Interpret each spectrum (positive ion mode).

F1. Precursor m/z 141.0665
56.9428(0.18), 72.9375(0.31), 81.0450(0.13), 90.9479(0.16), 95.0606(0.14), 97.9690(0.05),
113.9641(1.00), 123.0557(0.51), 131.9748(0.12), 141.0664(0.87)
Best ion formula, uncertain: C6H9N2O2+. Much of the strong signal is not assigned to this ion. Elutes at 0.3 min.

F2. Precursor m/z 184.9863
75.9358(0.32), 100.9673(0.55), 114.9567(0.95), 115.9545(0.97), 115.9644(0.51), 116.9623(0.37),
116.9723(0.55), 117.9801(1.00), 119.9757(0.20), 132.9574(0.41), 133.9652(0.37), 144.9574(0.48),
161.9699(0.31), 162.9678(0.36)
Likely inorganic or metal-containing ion. Elutes at 0.2 min.

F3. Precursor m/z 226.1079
70.0655(0.08) <C4H8N+>, 84.0446(0.08) <C4H6NO+>, 85.0650(0.15) <C5H9O+>, 86.0967(0.07) <C5H12N+>, 90.9768(0.32), 96.0447(0.25) <C5H6NO+>,
101.0599(0.08) <C5H9O2+>, 116.0708(0.09) <C5H10NO2+>, 126.0555(0.10) <C6H8NO2+>, 180.1024(0.21) <C10H14NO2+ (loss of CH2O2)>, 181.1340(0.06), 209.0932(0.07),
209.1291(0.31), 226.1080(1.00) <precursor>
Best ion formula, uncertain: C11H16NO4+. Elutes at 0.3 min.

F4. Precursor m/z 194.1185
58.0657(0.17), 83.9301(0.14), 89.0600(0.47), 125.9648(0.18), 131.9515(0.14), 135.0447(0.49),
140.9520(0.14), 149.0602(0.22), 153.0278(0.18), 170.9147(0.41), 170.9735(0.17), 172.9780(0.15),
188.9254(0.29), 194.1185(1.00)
Best ion formula, uncertain: C11H16NO2+. A better scan would help confirm this. Elutes at 0.1 min.

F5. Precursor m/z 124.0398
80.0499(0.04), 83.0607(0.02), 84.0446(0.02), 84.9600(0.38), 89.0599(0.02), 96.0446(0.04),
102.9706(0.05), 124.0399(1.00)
Best ion formula, uncertain: C6H6NO2+. Possibly formed in the source. Elutes at 0.3 min.

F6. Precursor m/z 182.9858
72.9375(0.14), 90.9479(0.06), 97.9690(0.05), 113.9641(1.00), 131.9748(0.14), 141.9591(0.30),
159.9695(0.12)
Likely inorganic or metal-containing ion. Elutes at 0.3 min.

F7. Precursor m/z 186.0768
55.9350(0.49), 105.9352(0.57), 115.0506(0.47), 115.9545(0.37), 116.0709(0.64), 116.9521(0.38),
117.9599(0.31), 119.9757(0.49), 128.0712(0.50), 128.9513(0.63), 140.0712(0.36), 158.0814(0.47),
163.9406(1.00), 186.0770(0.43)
Best ion formula, uncertain: C8H12NO4+. Much of the strong signal is not assigned to this ion. Elutes at 0.3 min.

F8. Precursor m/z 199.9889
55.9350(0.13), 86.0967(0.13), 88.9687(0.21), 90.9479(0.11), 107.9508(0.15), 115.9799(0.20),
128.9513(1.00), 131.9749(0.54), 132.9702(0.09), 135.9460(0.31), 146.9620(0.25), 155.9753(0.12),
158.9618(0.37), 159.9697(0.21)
Likely inorganic or metal-containing ion. Elutes at 0.1 min.

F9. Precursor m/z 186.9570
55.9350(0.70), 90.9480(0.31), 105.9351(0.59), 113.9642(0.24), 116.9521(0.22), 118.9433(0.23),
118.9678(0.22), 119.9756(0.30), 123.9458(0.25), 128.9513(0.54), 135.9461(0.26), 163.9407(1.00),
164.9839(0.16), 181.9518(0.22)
Likely inorganic or metal-containing ion. Elutes at 0.1 min.

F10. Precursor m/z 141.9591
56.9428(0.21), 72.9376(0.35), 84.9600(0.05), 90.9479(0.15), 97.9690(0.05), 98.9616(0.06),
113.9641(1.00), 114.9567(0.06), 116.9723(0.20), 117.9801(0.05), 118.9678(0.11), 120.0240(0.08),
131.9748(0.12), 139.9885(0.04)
Likely inorganic or metal-containing ion. Elutes at 0.2 min.

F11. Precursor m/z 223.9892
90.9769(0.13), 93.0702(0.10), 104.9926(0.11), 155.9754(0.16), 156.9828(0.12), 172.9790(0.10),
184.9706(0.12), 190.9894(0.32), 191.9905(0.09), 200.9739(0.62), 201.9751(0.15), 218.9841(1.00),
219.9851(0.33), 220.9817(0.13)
Likely inorganic or metal-containing ion. Elutes at 0.2 min.

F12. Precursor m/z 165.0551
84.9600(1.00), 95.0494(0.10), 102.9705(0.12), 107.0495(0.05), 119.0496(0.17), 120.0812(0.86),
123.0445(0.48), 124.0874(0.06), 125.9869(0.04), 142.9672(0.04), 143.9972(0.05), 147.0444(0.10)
Mass differences fit C2H2O to 123.0445, CH2O2 to 119.0496. Low-mass fragments fit 123.0445 C7H7O2+, 95.0494 C6H7O+. Elutes at 0.4 min.

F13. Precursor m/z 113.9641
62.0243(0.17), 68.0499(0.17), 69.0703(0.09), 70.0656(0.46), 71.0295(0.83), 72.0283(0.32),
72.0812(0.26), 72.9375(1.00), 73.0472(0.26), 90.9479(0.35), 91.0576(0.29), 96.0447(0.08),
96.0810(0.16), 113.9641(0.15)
Probably not a sample metabolite as such: iron adduct ion, FeC2H4NO+. Elutes at 0.2 min.

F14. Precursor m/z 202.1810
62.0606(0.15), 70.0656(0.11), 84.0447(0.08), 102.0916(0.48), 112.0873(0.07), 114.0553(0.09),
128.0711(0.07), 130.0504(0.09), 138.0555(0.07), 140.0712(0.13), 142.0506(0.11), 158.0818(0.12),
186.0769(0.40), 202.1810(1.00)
Tentatively 4-Hydroxy-1-(2-hydroxyethyl)-2,2,6,6-tetramethylpiperidine, CC1(C)CC(O)CC(C)(C)N1CCO or a related isomer (C11H23NO2, [M+H]+). Elutes at 0.3 min.

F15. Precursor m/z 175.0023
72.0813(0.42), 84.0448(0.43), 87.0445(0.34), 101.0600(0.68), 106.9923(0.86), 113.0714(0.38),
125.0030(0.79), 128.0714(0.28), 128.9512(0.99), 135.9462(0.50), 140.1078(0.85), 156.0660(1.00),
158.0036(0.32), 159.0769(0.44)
Unknown. Elutes at 0.3 min.

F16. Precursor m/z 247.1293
72.0811(0.68) <C4H10N+>, 84.0446(0.46) <C4H6NO+>, 86.0967(1.00) <C5H12N+>, 102.0552(0.11) <C4H8NO2+>, 118.0867(0.21) <C5H12NO2+>, 124.0874(0.94),
148.0611(0.12) <C5H10NO4+ (loss of C5H9NO)>, 183.1136(0.83) <C9H15N2O2+ (loss of CH2O2 + H2O)>, 184.1172(0.13), 190.2301(0.07), 224.9279(0.22), 229.1185(0.48) <C10H17N2O4+ (loss of H2O)>,
229.1371(0.08), 247.1307(0.08) <precursor>
Tentatively H-glu-val-oh, CC(C)C(NC(=O)C(N)CCC(=O)O)C(=O)O or a related isomer (C10H18N2O5, [M+H]+). Likely class: Carboxylic acids and derivatives. Elutes at 0.4 min.
Possible structures for C10H18N2O5 [M+H]+ (probability): H-glu-val-oh, CC(C)C(NC(=O)C(N)CCC(=O)O)C(=O)O 0.53 | gamma-glutamylvaline, CC(C)C(NC(=O)CCC(N)C(=O)O)C(=O)O 0.08 | not listed 0.39

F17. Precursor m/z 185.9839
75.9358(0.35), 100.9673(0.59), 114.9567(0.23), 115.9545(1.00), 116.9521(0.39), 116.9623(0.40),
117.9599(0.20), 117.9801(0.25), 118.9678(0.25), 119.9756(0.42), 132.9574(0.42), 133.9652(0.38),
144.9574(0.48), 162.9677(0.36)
Likely inorganic or metal-containing ion. Elutes at 0.2 min.

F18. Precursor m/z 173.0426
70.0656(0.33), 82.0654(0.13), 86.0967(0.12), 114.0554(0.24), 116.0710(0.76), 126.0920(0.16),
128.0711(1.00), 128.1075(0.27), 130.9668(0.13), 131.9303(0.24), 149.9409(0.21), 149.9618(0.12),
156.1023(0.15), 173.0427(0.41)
No confident match or formula. Elutes at 0.3 min.

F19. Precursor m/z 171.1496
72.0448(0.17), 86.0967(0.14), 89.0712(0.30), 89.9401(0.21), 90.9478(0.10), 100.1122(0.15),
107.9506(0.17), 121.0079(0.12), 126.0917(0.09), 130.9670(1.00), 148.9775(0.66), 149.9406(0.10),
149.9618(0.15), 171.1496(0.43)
Best ion formula, uncertain: C9H19N2O+. Much of the strong signal is not assigned to this ion. Elutes at 0.4 min.

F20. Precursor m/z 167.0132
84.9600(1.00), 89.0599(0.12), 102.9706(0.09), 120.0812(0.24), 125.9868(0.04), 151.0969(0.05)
Probably not a sample metabolite as such: calcium adduct ion, CaC5H7N2O2+. Elutes at 0.4 min.

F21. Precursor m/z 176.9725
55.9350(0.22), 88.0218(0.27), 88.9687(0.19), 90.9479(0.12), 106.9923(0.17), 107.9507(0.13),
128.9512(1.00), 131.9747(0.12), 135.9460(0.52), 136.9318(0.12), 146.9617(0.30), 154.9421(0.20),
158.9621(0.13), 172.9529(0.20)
Likely inorganic or metal-containing ion. Elutes at 0.1 min.

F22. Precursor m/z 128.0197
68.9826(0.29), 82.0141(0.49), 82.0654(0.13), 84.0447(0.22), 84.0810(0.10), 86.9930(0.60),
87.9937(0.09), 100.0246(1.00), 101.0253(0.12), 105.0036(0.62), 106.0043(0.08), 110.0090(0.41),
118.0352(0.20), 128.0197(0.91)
Probably not a sample metabolite as such: magnesium adduct ion, MgC3H6NO3+. Elutes at 0.2 min.

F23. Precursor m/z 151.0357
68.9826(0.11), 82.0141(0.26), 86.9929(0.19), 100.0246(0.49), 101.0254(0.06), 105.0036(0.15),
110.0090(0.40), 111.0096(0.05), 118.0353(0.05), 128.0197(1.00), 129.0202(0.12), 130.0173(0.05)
Probably not a sample metabolite as such: magnesium adduct ion, MgC5H7N2O2+. Elutes at 0.3 min.

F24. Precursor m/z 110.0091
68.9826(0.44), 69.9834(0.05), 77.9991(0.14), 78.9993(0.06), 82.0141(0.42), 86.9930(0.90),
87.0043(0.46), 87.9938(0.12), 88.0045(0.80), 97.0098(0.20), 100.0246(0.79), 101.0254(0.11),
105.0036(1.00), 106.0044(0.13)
Probably not a sample metabolite as such: magnesium adduct ion, MgC3H4NO2+. Elutes at 0.2 min.

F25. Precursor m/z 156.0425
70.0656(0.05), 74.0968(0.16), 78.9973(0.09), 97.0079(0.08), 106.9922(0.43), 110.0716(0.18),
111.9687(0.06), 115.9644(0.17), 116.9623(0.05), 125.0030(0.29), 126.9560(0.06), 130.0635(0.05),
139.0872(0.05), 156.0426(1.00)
Unknown. Elutes at 0.3 min.

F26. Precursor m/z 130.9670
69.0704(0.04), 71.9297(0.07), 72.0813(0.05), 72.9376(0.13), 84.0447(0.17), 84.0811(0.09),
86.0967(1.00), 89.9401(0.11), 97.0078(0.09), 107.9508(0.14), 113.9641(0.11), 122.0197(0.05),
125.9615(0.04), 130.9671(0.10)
Probably not a sample metabolite as such: iron adduct ion, FeC2H5NO2+. Elutes at 0.1 min.

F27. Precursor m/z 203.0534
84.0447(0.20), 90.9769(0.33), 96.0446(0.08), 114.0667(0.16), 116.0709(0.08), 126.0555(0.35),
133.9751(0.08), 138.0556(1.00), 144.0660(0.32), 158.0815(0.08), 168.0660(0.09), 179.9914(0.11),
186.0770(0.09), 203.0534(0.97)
Best ion formula, uncertain: C6H12NaO6+. This spectrum alone may not be enough to confirm it. Much of the strong signal is not assigned to this ion. Elutes at 0.3 min.

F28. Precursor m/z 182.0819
72.9375(0.14), 97.9690(0.06), 113.9641(1.00), 119.0496(0.19) <C8H7O+ (loss of CH5NO2)>, 123.0445(0.31) <C7H7O2+ (loss of C2H5NO)>, 131.9748(0.14),
136.0763(0.88) <C8H10NO+ (loss of CH2O2)>, 137.0464(0.08), 137.0796(0.09), 141.9591(0.30), 147.0446(0.16) <C9H7O2+ (loss of H2O + NH3)>, 159.9695(0.11),
165.0551(0.37) <C9H9O3+ (loss of NH3)>, 182.0819(0.06) <precursor>
Ion formula C9H12NO3+; adduct and structure open. Likely class: Carboxylic acids and derivatives. Elutes at 0.3 min.

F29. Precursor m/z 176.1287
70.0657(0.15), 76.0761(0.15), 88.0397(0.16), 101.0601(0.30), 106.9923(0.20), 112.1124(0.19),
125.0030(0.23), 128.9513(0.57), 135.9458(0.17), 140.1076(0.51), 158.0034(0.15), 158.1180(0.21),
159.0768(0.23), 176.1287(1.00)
Ion C8H18NO3+, likely [M+H]+ of C8H17NO3; structure open. Elutes at 0.3 min.

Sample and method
Instrument: Q Exactive
Study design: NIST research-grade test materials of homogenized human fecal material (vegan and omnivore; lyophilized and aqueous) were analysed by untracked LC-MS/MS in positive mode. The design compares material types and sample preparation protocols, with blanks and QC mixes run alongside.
Run type: blank
Method: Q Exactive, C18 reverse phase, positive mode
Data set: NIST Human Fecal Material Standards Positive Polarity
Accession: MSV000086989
